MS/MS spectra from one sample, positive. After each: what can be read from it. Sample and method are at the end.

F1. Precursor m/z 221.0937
221.0914 434 C11H13N2O3+ (precursor)
197.0890 134
193.0936 365
176.0692 122 C10H10NO2+ loss of CH3NO
165.0361 124
136.0750 349 C8H10NO+ loss of C3H3NO2
119.0500 221 C8H7O+ loss of C3H6N2O2
115.0498 316 C4H7N2O2+ loss of C7H6O
108.0819 138 C7H10N+ loss of C4H3NO3
107.0478 999 C7H7O+ loss of C4H6N2O2
Best ion formula, uncertain: C11H13N2O3+. Confidence 0.82. Elutes at 0.8 min.
Chance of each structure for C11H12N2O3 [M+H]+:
  O=C1CNC(=O)C(Cc2ccc(O)cc2)N1: 0.31
  something else: 0.69

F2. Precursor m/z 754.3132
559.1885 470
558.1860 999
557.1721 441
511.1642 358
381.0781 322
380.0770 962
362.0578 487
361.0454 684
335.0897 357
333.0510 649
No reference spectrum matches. Ranked ion formulas (unconfirmed): C32H52NO19+ 0.09. Elutes at 2.0 min.

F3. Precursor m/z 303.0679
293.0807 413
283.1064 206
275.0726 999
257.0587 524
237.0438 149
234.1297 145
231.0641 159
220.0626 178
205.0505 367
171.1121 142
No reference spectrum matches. No confident formula. Mass differences fit CO to 275.0726, CH2O2 to 257.0587. Elutes at 2.9 min.

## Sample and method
Sample origin: Veillonella sp. 6127
Mass spectrometer: maXis
Preparation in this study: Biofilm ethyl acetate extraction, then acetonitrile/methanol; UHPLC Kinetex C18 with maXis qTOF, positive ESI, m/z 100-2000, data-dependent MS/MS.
Sample metadata: material: biofilm extract
Study: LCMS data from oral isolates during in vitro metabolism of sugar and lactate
